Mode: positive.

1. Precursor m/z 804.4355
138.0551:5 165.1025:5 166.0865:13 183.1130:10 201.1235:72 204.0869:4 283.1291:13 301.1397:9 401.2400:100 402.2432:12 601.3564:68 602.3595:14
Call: Ion C35H62N7O14+, likely [M+H]+ of C35H61N7O14; structure open. Eluted at 2.6 min.
Ranked candidates for C35H61N7O14 [M+H]+: CC(=O)NC1C(ON2CCCCCNC(=O)CCC(=O)N(O)CCCCCNC(=O)CCC(=O)N(O)CCCCCNC(=O)CCC2=O)OC(CO)C(O)C1O (in silico) 0.12; other 0.88
Fragment ions: m/z 138.0551 C7H8NO2+; m/z 165.1025 C9H13N2O+; m/z 166.0865 C9H12NO2+; m/z 183.1130 C9H15N2O2+; m/z 201.1235 C9H17N2O3+; m/z 204.0869 C8H14NO5+; m/z 283.1291 C13H19N2O5+; m/z 301.1397 C13H21N2O6+; m/z 601.3564 C27H49N6O9+

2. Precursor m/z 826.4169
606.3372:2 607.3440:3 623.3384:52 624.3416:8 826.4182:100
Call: Ion C35H61N7NaO14+, likely [M+Na]+ of C35H61N7O14; structure open. Another ion of the same compound would help confirm this. Eluted at 2.6 min.
Fragment ions: m/z 623.3384 C27H48N6NaO9+; m/z 826.4182 C35H61N7NaO14+ precursor

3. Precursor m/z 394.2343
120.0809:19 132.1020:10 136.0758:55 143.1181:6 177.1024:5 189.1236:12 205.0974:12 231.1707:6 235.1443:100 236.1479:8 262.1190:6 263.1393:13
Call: Tentatively Tyr-Val-Ile, CCC(C)C(NC(=O)C(NC(=O)C(N)Cc1ccc(O)cc1)C(C)C)C(=O)O or a related isomer (C20H31N3O5, [M+H]+). Eluted at 2.6 min.
Ranked candidates for C20H31N3O5 [M+H]+: Tyr-Val-Leu, CC(C)CC(NC(=O)C(NC(=O)C(N)Cc1ccc(O)cc1)C(C)C)C(=O)O 0.11; Tyr-Val-Ile, CCC(C)C(NC(=O)C(NC(=O)C(N)Cc1ccc(O)cc1)C(C)C)C(=O)O 0.07; other 0.82
Fragment ions: m/z 120.0809 C8H10N+; m/z 132.1020 C6H14NO2+; m/z 136.0758 C8H10NO+; m/z 143.1181 C7H15N2O+; m/z 177.1024 C10H13N2O+; m/z 189.1236 C8H17N2O3+; m/z 205.0974 C11H13N2O2+; m/z 231.1707 C11H23N2O3+; m/z 235.1443 C13H19N2O2+; m/z 262.1190 C13H16N3O3+; m/z 263.1393 C14H19N2O3+

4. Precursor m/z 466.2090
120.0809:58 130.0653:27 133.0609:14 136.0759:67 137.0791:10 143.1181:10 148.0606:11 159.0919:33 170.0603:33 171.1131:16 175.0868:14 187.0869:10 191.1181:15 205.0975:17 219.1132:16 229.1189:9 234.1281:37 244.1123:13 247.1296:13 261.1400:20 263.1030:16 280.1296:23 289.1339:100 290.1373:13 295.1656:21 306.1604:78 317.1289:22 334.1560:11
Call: Likely NC(=O)CC(NC(=O)C(Cc1ccccc1)NC(=O)C(N)Cc1c[nH]c2ccccc12)C(=O)O or a close isomer (C24H27N5O5, [M+H]+). Eluted at 2.7 min.
Ranked candidates for C24H27N5O5 [M+H]+: NC(=O)CC(NC(=O)C(Cc1ccccc1)NC(=O)C(N)Cc1c[nH]c2ccccc12)C(=O)O 0.71; other 0.29
Fragment ions: m/z 120.0809 C8H10N+; m/z 130.0653 C9H8N+; m/z 133.0609 C4H9N2O3+; m/z 136.0759 C8H10NO+; m/z 143.1181 C7H15N2O+; m/z 148.0606 C5H10NO4+; m/z 159.0919 C10H11N2+; m/z 170.0603 C11H8NO+; m/z 171.1131 C8H15N2O2+; m/z 175.0868 C10H11N2O+; m/z 187.0869 C11H11N2O+; m/z 191.1181 C11H15N2O+; m/z 205.0975 C11H13N2O2+; m/z 219.1132 C12H15N2O2+; m/z 229.1189 C10H17N2O4+; m/z 234.1281 C17H16N+; m/z 244.1123 C18H14N+; m/z 247.1296 C10H19N2O5+; m/z 263.1030 C13H15N2O4+; m/z 280.1296 C13H18N3O4+; m/z 289.1339 C19H17N2O+; m/z 295.1656 C15H23N2O4+; m/z 306.1604 C19H20N3O+; m/z 317.1289 C20H17N2O2+; m/z 334.1560 C20H20N3O2+

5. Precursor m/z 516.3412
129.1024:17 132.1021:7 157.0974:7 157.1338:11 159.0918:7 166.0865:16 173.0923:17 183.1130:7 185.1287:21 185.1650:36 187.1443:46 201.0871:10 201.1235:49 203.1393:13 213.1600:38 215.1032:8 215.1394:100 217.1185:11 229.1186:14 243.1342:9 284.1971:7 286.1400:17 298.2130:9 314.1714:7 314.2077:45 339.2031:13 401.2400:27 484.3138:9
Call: Ion formula probably C24H46N5O7+. Another ion of the same compound would help confirm this. Eluted at 2.7 min.
Fragment ions: m/z 129.1024 C6H13N2O+; m/z 132.1021 C6H14NO2+; m/z 157.0974 C7H13N2O2+; m/z 157.1338 C8H17N2O+; m/z 159.0918 C10H11N2+; m/z 166.0865 C9H12NO2+; m/z 173.0923 C7H13N2O3+; m/z 183.1130 C9H15N2O2+; m/z 185.1287 C9H17N2O2+; m/z 185.1650 C10H21N2O+; m/z 187.1443 C9H19N2O2+; m/z 201.0871 C8H13N2O4+; m/z 201.1235 C9H17N2O3+; m/z 203.1393 C9H19N2O3+; m/z 213.1600 C11H21N2O2+; m/z 215.1032 C9H15N2O4+; m/z 215.1394 C10H19N2O3+; m/z 217.1185 C9H17N2O4+; m/z 229.1186 C10H17N2O4+; m/z 243.1342 C11H19N2O4+; m/z 284.1971 C14H26N3O3+; m/z 286.1400 C12H20N3O5+; m/z 298.2130 C15H28N3O3+; m/z 314.1714 C14H24N3O5+; m/z 314.2077 C15H28N3O4+; m/z 339.2031 C16H27N4O4+; m/z 401.2400 C18H33N4O6+; m/z 484.3138 C23H42N5O6+ loss of CH4O

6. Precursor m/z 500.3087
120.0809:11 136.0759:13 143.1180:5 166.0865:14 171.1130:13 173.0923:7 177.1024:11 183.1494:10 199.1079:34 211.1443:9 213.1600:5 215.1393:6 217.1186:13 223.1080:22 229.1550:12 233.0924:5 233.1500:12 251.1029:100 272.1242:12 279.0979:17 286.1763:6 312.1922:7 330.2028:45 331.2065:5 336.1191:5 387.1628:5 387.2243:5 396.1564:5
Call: Ion formula probably C23H42N5O7+. Eluted at 2.7 min.
Fragment ions: m/z 120.0809 C8H10N+; m/z 136.0759 C8H10NO+; m/z 143.1180 C7H15N2O+; m/z 166.0865 C9H12NO2+; m/z 171.1130 C8H15N2O2+; m/z 173.0923 C7H13N2O3+; m/z 177.1024 C10H13N2O+; m/z 183.1494 C10H19N2O+; m/z 199.1079 C9H15N2O3+; m/z 211.1443 C11H19N2O2+; m/z 213.1600 C11H21N2O2+; m/z 215.1393 C10H19N2O3+; m/z 217.1186 C9H17N2O4+; m/z 223.1080 C11H15N2O3+; m/z 229.1550 C11H21N2O3+; m/z 233.0924 C12H13N2O3+; m/z 233.1500 C10H21N2O4+; m/z 251.1029 C12H15N2O4+; m/z 272.1242 C11H18N3O5+; m/z 286.1763 C13H24N3O4+; m/z 312.1922 C15H26N3O4+; m/z 330.2028 C15H28N3O5+; m/z 387.2243 C17H31N4O6+

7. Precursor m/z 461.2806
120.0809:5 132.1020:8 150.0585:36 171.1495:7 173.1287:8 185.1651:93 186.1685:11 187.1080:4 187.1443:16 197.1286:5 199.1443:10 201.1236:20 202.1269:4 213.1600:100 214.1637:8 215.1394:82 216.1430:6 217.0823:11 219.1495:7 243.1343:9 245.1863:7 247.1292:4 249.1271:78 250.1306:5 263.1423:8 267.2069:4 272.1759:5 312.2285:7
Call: By mass alone: 173.1287 C8H17N2O2+, 171.1495 C9H19N2O+, 132.1020 C6H14NO2+, 120.0809 C8H10N+. Eluted at 2.7 min.

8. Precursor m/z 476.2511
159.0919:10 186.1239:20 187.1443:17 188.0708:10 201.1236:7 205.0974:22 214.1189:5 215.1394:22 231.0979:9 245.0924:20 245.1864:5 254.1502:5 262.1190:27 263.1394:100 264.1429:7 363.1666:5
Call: Ion formula probably C23H34N5O6+. Eluted at 2.7 min.
Fragment ions: m/z 159.0919 C10H11N2+; m/z 186.1239 C8H16N3O2+; m/z 187.1443 C9H19N2O2+; m/z 188.0708 C11H10NO2+; m/z 201.1236 C9H17N2O3+; m/z 205.0974 C11H13N2O2+; m/z 214.1189 C9H16N3O3+; m/z 215.1394 C10H19N2O3+; m/z 231.0979 C9H15N2O5+; m/z 245.0924 C13H13N2O3+; m/z 245.1864 C12H25N2O3+; m/z 254.1502 C12H20N3O3+; m/z 262.1190 C13H16N3O3+; m/z 263.1394 C14H19N2O3+; m/z 363.1666 C17H23N4O5+

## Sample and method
Organism: Streptomyces sp.
MS platform: Q Exactive
Medium: ISP-2 agar
Extract: methanol
Material: culture extract
Time: 14 days
Method: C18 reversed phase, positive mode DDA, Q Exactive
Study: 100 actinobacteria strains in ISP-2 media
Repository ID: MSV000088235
